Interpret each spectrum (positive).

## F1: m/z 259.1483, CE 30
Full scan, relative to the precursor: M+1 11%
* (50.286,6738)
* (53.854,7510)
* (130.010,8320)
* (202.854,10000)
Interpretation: Reads as inorganic or metal-containing ion. A better scan would help confirm this. Elutes at 14.6 min.

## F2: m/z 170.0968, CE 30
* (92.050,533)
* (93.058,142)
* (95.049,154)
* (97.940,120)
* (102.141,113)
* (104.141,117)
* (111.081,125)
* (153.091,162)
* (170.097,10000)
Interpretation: Ion formula C12H12N+; adduct and structure open. Elutes at 14.5 min.

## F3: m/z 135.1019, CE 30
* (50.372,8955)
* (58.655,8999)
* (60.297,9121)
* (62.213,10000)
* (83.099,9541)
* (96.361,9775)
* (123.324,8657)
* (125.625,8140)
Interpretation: Ion formula probably C6H15O3+. A better scan would help confirm this. Much of the strong signal is not assigned to this ion. Elutes at 14.5 min.

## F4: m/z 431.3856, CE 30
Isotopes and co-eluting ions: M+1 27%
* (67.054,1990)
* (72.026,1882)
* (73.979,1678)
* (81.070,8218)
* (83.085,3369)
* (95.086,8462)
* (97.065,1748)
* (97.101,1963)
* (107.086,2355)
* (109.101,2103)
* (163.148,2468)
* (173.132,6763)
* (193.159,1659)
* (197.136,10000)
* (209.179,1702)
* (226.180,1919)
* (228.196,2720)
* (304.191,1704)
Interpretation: Small ions: 109.101 C8H13+, 107.086 C8H11+, 97.101 C7H13+, 97.065 C6H9O+, 95.086 C7H11+, 83.085 C6H11+, 81.070 C6H9+, 67.054 C5H7+. Elutes at 14.5 min.

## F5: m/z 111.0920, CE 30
* (70.065,1849) C4H8N+
* (71.371,112)
* (87.830,108)
* (111.092,10000) C6H11N2+ precursor
Interpretation: Ion formula C6H11N2+; adduct and structure open. A better scan would help confirm this. Elutes at 14.6 min.

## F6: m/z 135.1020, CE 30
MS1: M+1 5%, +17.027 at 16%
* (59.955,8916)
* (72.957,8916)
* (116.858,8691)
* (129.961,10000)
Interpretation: Ion formula probably C6H15O3+. Much of the strong signal is not assigned to this ion. Elutes at 14.5 min.

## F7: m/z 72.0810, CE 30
* (51.101,167)
* (51.791,160)
* (52.884,167)
* (55.055,2051) C4H7+
* (57.058,462)
* (60.024,160)
* (62.304,177)
* (72.081,10000) C4H10N+ precursor
Interpretation: Ion formula C4H10N+; adduct and structure open. Elutes at 14.5 min.

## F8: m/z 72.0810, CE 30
* (55.055,1787) C4H7+
* (57.058,398)
* (59.579,177)
* (72.081,10000) C4H10N+ precursor
Interpretation: Ion formula C4H10N+; adduct and structure open. Elutes at 14.5 min.

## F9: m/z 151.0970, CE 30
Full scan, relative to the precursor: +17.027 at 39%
* (51.823,521)
* (59.683,414)
* (69.124,489)
* (89.060,10000) C4H9O2+ (*CCOCCO)
* (107.086,585)
* (134.688,484)
* (138.497,564)
Interpretation: [M+H]+ of C6H14O4, probably Triethylene glycol, OCCOCCOCCO. Likely class: Organooxygen compounds. A better scan would help confirm this. Elutes at 14.7 min.
Possible structures for C6H14O4 [M+H]+ (probability): Triethylene glycol, OCCOCCOCCO: 0.74; something else: 0.26

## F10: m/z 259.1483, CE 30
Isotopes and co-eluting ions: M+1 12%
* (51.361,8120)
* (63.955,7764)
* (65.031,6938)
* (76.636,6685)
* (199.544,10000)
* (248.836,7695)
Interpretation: Reads as inorganic or metal-containing ion. A better scan would help confirm this. Elutes at 14.5 min.

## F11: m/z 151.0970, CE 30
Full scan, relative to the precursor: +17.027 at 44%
* (50.288,436)
* (72.947,447)
* (77.583,470)
* (89.060,10000) C4H9O2+
* (143.464,450)
Interpretation: Ion C6H15O4+, likely [M+H]+ of C6H14O4; structure open. A better scan would help confirm this. Elutes at 14.5 min.
Possible structures for C6H14O4 [M+H]+ (probability): Triethylene glycol, OCCOCCOCCO: 0.19; something else: 0.81

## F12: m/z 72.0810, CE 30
* (55.055,2007) C4H7+
* (57.058,413)
* (63.021,213)
* (70.396,219)
* (72.081,10000) C4H10N+ precursor
Interpretation: Ion formula C4H10N+; adduct and structure open. Elutes at 14.6 min.

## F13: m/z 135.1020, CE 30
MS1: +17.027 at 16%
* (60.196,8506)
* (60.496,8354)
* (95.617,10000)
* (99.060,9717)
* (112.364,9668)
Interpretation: Ion formula probably C6H15O3+. A better scan would help confirm this. Much of the strong signal is not assigned to this ion. Elutes at 14.6 min.

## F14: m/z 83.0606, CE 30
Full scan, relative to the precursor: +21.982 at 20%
* (56.050,114) C3H6N+
* (67.889,60)
* (83.061,10000) C4H7N2+ precursor
Interpretation: Ion C4H7N2+, likely [M+H]+ of C4H6N2; structure open. A better scan would help confirm this. Elutes at 14.6 min.
Possible structures for C4H6N2 [M+H]+ (probability): Fomepizole, Cc1cn[nH]c1: 0.28; 4-methylimidazole, Cc1cnc[nH]1: 0.05; N-methylpyrazole, Cn1cccn1: 0.04; something else: 0.63

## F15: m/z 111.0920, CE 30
* (50.817,103)
* (70.065,1857) C4H8N+
* (111.092,10000) C6H11N2+ precursor
Interpretation: Ion formula C6H11N2+; adduct and structure open. A better scan would help confirm this. Elutes at 14.5 min.

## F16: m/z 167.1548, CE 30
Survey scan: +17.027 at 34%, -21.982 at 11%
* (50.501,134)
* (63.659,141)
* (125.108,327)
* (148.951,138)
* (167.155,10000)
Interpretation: Ion formula C10H19N2+; adduct and structure open. A better scan would help confirm this. Elutes at 14.5 min.

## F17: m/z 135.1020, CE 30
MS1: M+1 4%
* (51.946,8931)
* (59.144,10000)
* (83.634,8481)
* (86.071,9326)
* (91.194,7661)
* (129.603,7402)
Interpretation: Ion formula C6H15O3+; adduct and structure open. A better scan would help confirm this. Much of the strong signal is not assigned to this ion. Elutes at 14.6 min.

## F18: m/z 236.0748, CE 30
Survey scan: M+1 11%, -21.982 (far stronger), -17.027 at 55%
* (50.172,533)
* (50.616,576)
* (51.350,625)
* (72.548,532)
* (77.130,633)
* (92.279,656)
* (95.049,695) C6H7O+
* (125.595,721)
* (141.001,2269) C6H5O2S+ (*S(=O)(=O)c1ccccc1)
* (219.048,10000) C12H11O2S+
Interpretation: C12H10O2S, seen as [M+NH4]+; assigned to Diphenylsulfone, O=S(=O)(c1ccccc1)c1ccccc1. Likely class: Benzene and substituted derivatives. Elutes at 14.5 min.
Possible structures for C12H10O2S [M+NH4]+ (probability): Diphenylsulfone, O=S(=O)(c1ccccc1)c1ccccc1: 0.95; something else: 0.05

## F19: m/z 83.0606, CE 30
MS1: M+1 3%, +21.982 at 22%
* (55.055,62)
* (56.050,128) C3H6N+
* (83.061,10000) C4H7N2+ precursor
Interpretation: Ion C4H7N2+, likely [M+H]+ of C4H6N2; structure open. Elutes at 14.5 min.
Possible structures for C4H6N2 [M+H]+ (probability): Fomepizole, Cc1cn[nH]c1: 0.35; 4-methylimidazole, Cc1cnc[nH]1: 0.05; N-methylpyrazole, Cn1cccn1: 0.04; 5-methyl-1H-pyrazole, Cc1ccn[nH]1: 0.03; 1-Methylimidazole, Cn1ccnc1: 0.03; something else: 0.50

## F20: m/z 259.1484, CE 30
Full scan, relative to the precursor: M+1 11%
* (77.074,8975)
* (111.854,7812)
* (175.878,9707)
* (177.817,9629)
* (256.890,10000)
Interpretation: Reads as inorganic or metal-containing ion. A better scan would help confirm this. Elutes at 14.6 min.

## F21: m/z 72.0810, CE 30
* (52.787,222)
* (55.055,2656) C4H7+
* (57.058,411)
* (72.081,10000) C4H10N+ precursor
Interpretation: Ion formula C4H10N+; adduct and structure open. Elutes at 14.6 min.

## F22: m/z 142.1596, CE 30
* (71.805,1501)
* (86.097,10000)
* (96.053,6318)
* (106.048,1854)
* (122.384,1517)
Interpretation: Ion formula C9H20N+; adduct and structure open. Much of the strong signal is not assigned to this ion. Elutes at 14.6 min.

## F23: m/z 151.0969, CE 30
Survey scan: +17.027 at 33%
* (58.285,556)
* (67.420,545)
* (84.251,546)
* (89.060,10000) C4H9O2+
* (94.880,597)
Interpretation: Ion C6H15O4+, likely [M+H]+ of C6H14O4; structure open. A better scan would help confirm this. Elutes at 14.4 min.
Possible structures for C6H14O4 [M+H]+ (probability): Triethylene glycol, OCCOCCOCCO: 0.37; something else: 0.63

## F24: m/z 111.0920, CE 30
* (52.848,105)
* (70.065,2220) C4H8N+
* (111.092,10000) C6H11N2+ precursor
Interpretation: Ion formula C6H11N2+; adduct and structure open. A better scan would help confirm this. Elutes at 14.6 min.

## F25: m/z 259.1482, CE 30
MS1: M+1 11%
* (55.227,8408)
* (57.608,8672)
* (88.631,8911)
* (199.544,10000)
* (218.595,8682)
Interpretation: Reads as inorganic or metal-containing ion. A better scan would help confirm this. Elutes at 14.5 min.

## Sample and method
Acquired on: Thermo Q Exactive Plus Orbitrap
Sample metadata: method: HILIC, positive mode; run type: pooled QC; material: Jejunum
Project: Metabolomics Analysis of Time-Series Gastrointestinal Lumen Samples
